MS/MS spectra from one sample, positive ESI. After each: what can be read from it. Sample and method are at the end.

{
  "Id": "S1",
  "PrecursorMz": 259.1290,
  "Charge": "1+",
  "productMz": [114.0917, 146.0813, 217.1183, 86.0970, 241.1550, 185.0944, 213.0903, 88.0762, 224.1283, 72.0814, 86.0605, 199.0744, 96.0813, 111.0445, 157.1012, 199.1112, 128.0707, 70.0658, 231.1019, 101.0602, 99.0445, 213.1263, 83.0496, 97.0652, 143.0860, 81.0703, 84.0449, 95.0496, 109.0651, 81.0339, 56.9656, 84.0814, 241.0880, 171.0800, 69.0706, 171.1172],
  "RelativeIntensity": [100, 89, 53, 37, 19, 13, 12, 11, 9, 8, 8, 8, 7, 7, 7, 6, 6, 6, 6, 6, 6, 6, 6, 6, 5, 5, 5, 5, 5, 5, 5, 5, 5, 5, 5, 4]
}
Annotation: Ion C11H19N2O5+, likely [M+H]+ of C11H18N2O5; structure open. Estimated probability 0.81. It comes off at 3.0 min.
Peaks:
69.0706 C5H9+ loss of C6H10N2O5
70.0658 C4H8N+ loss of C7H11NO5
72.0814 C4H10N+ loss of C7H9NO5
81.0339 C5H5O+ loss of C6H14N2O4
81.0703 C6H9+ loss of C5H10N2O5
83.0496 C5H7O+ loss of C6H12N2O4
84.0449 C4H6NO+ loss of C7H13NO4
84.0814 C5H10N+ loss of C6H9NO5
86.0605 C4H8NO+ loss of C7H11NO4
86.0970 C5H12N+ loss of C6H7NO5
88.0762 C4H10NO+ loss of C7H9NO4
95.0496 C6H7O+ loss of C5H12N2O4
96.0813 C6H10N+ loss of C5H9NO5
97.0652 C6H9O+ loss of C5H10N2O4
99.0445 C5H7O2+ loss of C6H12N2O3
101.0602 C5H9O2+ loss of C6H10N2O3
109.0651 C7H9O+ loss of C4H10N2O4
111.0445 C6H7O2+ loss of C5H12N2O3
114.0917 C6H12NO+ loss of C5H7NO4
128.0707 C6H10NO2+ loss of C5H9NO3
146.0813 C6H12NO3+ loss of C5H7NO2
217.1183 C9H17N2O4+ loss of C2H2O

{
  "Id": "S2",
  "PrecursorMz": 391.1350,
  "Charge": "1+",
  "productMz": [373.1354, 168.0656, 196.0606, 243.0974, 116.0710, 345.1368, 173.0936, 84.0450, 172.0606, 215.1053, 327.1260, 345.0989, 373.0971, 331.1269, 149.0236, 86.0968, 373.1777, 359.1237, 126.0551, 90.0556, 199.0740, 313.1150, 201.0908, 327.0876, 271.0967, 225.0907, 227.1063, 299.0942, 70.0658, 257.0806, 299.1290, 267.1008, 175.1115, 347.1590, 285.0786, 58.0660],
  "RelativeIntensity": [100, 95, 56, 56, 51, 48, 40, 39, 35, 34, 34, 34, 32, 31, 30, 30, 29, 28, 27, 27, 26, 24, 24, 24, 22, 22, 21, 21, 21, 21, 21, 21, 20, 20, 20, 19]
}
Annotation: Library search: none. No confident formula. Low-mass fragments fit 168.0656 C8H10NO3+, 126.0551 C6H8NO2+, 116.0710 C5H10NO2+, 90.0556 C3H8NO2+, 86.0968 C5H12N+, 84.0450 C4H6NO+, 70.0658 C4H8N+. It comes off at 3.2 min.

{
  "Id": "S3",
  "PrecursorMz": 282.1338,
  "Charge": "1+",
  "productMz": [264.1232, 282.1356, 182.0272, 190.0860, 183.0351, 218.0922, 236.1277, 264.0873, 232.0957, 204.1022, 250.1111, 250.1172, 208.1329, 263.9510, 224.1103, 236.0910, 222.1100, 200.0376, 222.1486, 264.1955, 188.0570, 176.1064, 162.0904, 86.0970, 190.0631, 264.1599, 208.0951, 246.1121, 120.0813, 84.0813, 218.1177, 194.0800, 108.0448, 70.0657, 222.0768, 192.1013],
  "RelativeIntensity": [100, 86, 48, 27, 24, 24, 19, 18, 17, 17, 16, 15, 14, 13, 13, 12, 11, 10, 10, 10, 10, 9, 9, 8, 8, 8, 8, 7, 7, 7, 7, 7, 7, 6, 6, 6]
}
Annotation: Composition C14H20NO5+; not identified further. A better scan would help confirm this. It comes off at 3.3 min.

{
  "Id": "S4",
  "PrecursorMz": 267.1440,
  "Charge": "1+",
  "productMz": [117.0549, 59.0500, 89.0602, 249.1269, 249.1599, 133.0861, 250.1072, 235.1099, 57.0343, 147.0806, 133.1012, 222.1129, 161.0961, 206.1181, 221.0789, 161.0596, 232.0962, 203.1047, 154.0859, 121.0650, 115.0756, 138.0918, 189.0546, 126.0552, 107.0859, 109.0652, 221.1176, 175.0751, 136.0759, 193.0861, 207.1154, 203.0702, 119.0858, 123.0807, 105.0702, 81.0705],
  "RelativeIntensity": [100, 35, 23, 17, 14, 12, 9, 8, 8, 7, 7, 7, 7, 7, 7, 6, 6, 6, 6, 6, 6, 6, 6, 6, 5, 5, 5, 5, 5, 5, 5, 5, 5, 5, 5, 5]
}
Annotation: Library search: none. No confident formula. Low-mass fragments fit 138.0918 C8H12NO+, 136.0759 C8H10NO+, 133.0861 C6H13O3+, 126.0552 C6H8NO2+, 117.0549 C5H9O3+, 115.0756 C6H11O2+, 89.0602 C4H9O2+. It comes off at 3.5 min.

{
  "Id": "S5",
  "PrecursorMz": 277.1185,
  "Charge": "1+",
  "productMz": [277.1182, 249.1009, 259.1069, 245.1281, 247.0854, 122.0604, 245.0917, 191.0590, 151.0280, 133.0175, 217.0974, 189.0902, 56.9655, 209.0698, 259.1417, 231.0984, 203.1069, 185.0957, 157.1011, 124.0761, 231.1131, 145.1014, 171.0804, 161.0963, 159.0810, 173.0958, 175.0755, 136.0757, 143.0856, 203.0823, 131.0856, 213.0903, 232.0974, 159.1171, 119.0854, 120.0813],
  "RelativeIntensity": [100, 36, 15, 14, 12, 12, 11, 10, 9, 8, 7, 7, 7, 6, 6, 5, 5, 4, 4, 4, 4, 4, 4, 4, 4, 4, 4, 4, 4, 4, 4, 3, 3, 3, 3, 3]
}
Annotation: Ion C14H17N2O4+, likely [M+H]+ of C14H16N2O4; structure open. Estimated probability 0.86. It comes off at 3.5 min.
Peaks:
119.0854 C9H11+ loss of C5H6N2O4
120.0813 C8H10N+ loss of C6H7NO4
122.0604 C7H8NO+ loss of C7H9NO3
124.0761 C7H10NO+ loss of C7H7NO3
131.0856 C10H11+ loss of C4H6N2O4
136.0757 C8H10NO+ loss of C6H7NO3
143.0856 C11H11+ loss of C3H6N2O4
145.1014 C11H13+ loss of C3H4N2O4
157.1011 C12H13+ loss of C2H4N2O4
159.0810 C11H11O+ loss of C3H6N2O3
159.1171 C12H15+ loss of C2H2N2O4
161.0963 C11H13O+ loss of C3H4N2O3
171.0804 C12H11O+ loss of C2H6N2O3
173.0958 C12H13O+ loss of C2H4N2O3
175.0755 C11H11O2+ loss of C3H6N2O2
191.0590 C10H9NO3+•
203.0823 C11H11N2O2+ loss of C3H6O2
203.1069 C13H15O2+ loss of CH2N2O2
209.0698 C10H11NO4+•
217.0974 C12H13N2O2+ loss of C2H4O2
231.1131 C13H15N2O2+ loss of CH2O2
232.0974 C13H14NO3+ loss of CH3NO
247.0854 C13H13NO4+•
249.1009 C13H15NO4+•
277.1182 C14H17N2O4+ precursor
Possible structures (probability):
Aspartame, COC(=O)C(Cc1ccccc1)NC(=O)C(N)CC(=O)O as [M+H-H2O]+ (0.06)
COC(=O)C1CN(c2ccc(OC)cc2)N=C1C(C)=O as [M+H]+ (0.04)
none of these (0.90)

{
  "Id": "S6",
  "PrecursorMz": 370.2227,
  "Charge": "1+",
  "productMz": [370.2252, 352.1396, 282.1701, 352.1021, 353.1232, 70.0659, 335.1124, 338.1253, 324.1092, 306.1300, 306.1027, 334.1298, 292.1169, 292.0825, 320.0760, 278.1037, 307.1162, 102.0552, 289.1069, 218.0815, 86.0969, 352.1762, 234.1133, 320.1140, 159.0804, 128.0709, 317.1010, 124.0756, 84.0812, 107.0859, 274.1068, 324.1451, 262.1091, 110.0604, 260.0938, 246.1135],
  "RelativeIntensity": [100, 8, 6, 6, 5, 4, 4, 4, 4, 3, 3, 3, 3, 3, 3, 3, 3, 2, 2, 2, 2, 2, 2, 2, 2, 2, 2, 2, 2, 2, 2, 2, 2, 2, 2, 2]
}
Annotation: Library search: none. No confident formula. Low-mass fragments fit 128.0709 C6H10NO2+, 110.0604 C6H8NO+, 107.0859 C8H11+, 102.0552 C4H8NO2+, 86.0969 C5H12N+, 84.0812 C5H10N+. It comes off at 3.5 min.

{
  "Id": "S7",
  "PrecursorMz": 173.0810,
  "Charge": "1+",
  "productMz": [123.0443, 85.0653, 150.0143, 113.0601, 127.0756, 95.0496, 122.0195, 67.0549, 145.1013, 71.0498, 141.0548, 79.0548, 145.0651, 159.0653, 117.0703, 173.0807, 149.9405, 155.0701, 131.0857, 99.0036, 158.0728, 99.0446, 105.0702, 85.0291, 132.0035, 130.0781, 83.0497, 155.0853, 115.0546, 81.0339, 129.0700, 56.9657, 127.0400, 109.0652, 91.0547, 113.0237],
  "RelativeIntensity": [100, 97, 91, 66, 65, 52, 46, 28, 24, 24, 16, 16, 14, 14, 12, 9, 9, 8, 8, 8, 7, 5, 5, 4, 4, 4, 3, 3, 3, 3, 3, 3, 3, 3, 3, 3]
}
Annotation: Ion C8H13O4+, likely [M+H]+ of C8H12O4; structure open. Estimated probability 0.85. It comes off at 3.6 min.
Peaks:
67.0549 C5H7+ loss of C3H6O4
71.0498 C4H7O+ loss of C4H6O3
79.0548 C6H7+ loss of C2H6O4
85.0653 C5H9O+ loss of C3H4O3
95.0496 C6H7O+ loss of C2H6O3
99.0446 C5H7O2+ loss of C3H6O2
113.0601 C6H9O2+ loss of C2H4O2
123.0443 C7H7O2+ loss of CH6O2
127.0756 C7H11O2+ loss of CH2O2
141.0548 C7H9O3+ loss of CH4O
155.0701 C8H11O3+ loss of H2O
159.0653 C7H11O4+ loss of CH2
173.0807 C8H13O4+ precursor

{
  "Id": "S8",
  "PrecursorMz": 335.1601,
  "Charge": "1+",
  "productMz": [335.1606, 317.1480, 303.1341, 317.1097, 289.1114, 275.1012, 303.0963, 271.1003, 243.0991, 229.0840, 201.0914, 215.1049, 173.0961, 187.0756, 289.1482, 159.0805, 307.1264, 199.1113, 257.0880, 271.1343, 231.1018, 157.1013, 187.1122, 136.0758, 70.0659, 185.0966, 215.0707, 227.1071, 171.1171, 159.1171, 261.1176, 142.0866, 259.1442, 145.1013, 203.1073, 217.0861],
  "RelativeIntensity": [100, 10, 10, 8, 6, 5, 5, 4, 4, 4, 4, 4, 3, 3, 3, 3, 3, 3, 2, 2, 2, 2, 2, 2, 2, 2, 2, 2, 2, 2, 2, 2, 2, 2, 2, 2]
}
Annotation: Ion formula probably C17H23N2O5+. A better scan would help confirm this. Estimated probability 0.74. It comes off at 3.7 min.
Peaks:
70.0659 C4H8N+
136.0758 C8H10NO+ loss of C9H13NO4
142.0866 C7H12NO2+ loss of C10H11NO3
145.1013 C11H13+ loss of C6H10N2O5
157.1013 C12H13+ loss of C5H10N2O5
159.0805 C11H11O+ loss of C6H12N2O4
159.1171 C12H15+ loss of C5H8N2O5
171.1171 C13H15+ loss of C4H8N2O5
173.0961 C12H13O+ loss of C5H10N2O4
185.0966 C13H13O+ loss of C4H10N2O4
187.0756 C12H11O2+ loss of C5H12N2O3
187.1122 C13H15O+ loss of C4H8N2O4
201.0914 C13H13O2+ loss of C4H10N2O3
203.1073 C13H15O2+ loss of C4H8N2O3
215.0707 C13H11O3+ loss of C4H12N2O2
217.0861 C13H13O3+ loss of C4H10N2O2
227.1071 C15H15O2+ loss of C2H8N2O3
231.1018 C14H15O3+ loss of C3H8N2O2
243.0991 C10H15N2O5+ loss of C7H8
259.1442 C15H19N2O2+ loss of C2H4O3
303.1341 C16H19N2O4+ loss of CH4O
335.1606 C17H23N2O5+ precursor

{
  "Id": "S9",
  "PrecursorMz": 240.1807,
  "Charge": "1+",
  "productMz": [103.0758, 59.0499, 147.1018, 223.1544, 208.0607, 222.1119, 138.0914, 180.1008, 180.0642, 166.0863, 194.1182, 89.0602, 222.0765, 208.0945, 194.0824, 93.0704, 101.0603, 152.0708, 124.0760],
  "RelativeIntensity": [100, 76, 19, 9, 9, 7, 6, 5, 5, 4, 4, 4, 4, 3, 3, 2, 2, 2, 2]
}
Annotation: [M+NH4]+ of C10H22O5, probably Tetraglyme, COCCOCCOCCOCCOC. Likely class: Organooxygen compounds. Estimated probability 0.90. It comes off at 3.9 min.
Peaks:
59.0499 C3H7O+ loss of C7H19NO4
103.0758 C5H11O2+ (*CCOCCOC)
147.1018 C7H15O3+ (*CCOCCOCCOC)
223.1544 C10H23O5+ loss of NH3
Possible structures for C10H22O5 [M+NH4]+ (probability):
Tetraglyme, COCCOCCOCCOCCOC (0.90)
none of these (0.10)

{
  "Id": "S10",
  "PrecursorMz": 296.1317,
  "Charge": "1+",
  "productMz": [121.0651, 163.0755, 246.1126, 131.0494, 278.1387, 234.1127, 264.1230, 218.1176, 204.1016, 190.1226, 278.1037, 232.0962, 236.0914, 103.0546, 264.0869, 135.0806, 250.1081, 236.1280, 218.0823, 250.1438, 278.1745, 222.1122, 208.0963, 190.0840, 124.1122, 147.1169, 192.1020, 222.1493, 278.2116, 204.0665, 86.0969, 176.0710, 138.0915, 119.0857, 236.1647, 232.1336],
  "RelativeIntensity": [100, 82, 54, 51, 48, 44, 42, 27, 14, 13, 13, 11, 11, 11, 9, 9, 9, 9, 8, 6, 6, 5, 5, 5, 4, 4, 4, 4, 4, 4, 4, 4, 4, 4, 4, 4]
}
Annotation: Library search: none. Ranked ion formulas (unconfirmed): C15H22NO3S+ (score 0.70, explains 51%). The first would be C15H21NO3S as [M+H]+. Under C15H22NO3S+: assigned ions: 250.1438 C14H20NO3+, 246.1126 C14H16NO3+, 234.1127 C13H16NO3+, 218.1176 C13H16NO2+, 218.0823 C12H12NO3+, 190.1226 C12H16NO+, 163.0755 C10H11O2+, 147.1169 C11H15+, 135.0806 C9H11O+, 131.0494 C9H7O+, 124.1122 C8H14N+, 121.0651 C8H9O+, 103.0546 C8H7+. It comes off at 4.3 min.

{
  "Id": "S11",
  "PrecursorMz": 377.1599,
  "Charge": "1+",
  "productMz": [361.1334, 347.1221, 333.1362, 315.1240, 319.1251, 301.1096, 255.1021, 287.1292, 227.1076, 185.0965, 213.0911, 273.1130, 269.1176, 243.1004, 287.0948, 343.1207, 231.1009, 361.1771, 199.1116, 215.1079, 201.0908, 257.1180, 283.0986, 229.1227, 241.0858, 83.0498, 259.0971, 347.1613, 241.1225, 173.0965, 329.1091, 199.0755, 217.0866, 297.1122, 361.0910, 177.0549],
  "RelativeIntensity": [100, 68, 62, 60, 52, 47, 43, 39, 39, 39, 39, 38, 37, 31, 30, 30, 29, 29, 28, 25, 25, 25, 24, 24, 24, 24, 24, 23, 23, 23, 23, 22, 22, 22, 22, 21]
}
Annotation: Likely calcium adduct ion: CaC15H28N3O4Na+. Estimated probability 0.52. It comes off at 4.3 min.

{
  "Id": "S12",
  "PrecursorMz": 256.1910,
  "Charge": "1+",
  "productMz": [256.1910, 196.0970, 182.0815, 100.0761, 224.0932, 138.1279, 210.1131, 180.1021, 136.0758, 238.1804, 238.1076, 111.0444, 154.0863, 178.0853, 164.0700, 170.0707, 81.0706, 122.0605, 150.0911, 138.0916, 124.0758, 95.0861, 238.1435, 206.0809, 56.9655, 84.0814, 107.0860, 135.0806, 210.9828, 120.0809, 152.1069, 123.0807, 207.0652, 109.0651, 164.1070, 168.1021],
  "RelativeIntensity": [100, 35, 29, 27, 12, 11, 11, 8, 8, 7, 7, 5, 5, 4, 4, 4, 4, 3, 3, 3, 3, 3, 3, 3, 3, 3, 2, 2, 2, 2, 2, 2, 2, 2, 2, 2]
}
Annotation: Composition C14H26NO3+; not identified further. It comes off at 4.4 min.

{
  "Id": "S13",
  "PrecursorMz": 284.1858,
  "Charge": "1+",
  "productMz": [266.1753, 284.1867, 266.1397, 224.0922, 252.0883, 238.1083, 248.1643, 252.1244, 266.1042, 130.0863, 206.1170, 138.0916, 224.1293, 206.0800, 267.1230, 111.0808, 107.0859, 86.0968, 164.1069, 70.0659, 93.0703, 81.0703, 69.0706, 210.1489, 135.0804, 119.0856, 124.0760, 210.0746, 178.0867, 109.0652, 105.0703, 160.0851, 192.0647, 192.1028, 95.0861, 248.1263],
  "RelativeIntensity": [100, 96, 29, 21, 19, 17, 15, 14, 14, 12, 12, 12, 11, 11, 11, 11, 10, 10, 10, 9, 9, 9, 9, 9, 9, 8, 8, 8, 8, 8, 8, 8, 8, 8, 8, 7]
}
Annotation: Composition C15H26NO4+; not identified further. It comes off at 4.4 min.

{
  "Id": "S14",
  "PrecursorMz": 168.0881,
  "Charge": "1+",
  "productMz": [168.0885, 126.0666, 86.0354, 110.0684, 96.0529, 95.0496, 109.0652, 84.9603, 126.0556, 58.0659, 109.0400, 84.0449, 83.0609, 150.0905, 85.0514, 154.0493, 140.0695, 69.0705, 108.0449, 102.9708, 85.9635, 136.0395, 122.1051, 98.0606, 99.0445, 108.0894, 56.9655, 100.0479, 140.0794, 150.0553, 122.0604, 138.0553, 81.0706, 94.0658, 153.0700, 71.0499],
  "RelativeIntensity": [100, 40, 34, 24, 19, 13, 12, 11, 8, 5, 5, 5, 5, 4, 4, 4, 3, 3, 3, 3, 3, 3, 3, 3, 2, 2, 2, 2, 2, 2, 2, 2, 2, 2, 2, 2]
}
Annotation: Ion C6H10N5O+, likely [M+H]+ of C6H9N5O; structure open. Estimated probability 0.89. It comes off at 4.5 min.
Peaks:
58.0659 C3H8N+ loss of C3H2N4O
83.0609 C4H7N2+ loss of C2H3N3O
84.0449 C4H6NO+ loss of C2H4N4
109.0400 C5H5N2O+ loss of CH5N3
126.0666 C5H8N3O+ loss of CH2N2
168.0885 C6H10N5O+ precursor

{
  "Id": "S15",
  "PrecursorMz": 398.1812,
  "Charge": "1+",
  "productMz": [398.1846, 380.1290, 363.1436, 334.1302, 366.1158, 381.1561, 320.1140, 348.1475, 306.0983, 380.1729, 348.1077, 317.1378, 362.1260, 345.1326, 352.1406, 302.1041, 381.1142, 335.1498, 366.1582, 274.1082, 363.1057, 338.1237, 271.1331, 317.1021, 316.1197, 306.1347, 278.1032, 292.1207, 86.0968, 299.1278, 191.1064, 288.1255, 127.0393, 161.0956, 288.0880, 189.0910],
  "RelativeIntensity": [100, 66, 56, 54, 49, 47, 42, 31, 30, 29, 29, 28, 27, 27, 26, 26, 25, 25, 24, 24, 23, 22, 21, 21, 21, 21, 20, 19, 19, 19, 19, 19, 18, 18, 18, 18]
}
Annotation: Ion formula probably C19H28NO8+. It comes off at 4.5 min.

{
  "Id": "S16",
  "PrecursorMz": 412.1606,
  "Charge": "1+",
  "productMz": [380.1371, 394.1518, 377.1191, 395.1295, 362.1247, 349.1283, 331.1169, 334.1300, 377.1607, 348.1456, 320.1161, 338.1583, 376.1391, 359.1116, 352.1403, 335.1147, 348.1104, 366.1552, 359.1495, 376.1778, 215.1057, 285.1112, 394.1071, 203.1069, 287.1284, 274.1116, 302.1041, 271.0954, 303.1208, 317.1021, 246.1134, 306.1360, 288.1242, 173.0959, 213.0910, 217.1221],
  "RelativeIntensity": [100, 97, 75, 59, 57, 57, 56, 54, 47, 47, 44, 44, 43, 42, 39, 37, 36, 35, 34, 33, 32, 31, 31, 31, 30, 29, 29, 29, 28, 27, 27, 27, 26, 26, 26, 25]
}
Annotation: Composition C19H26NO9+; not identified further. It comes off at 4.5 min.

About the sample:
Source given for the study: environmental samples
Run details: extract: PPL solid-phase extraction; method: laboratory 7; material: marine dissolved organic matter, PPL extract
Study: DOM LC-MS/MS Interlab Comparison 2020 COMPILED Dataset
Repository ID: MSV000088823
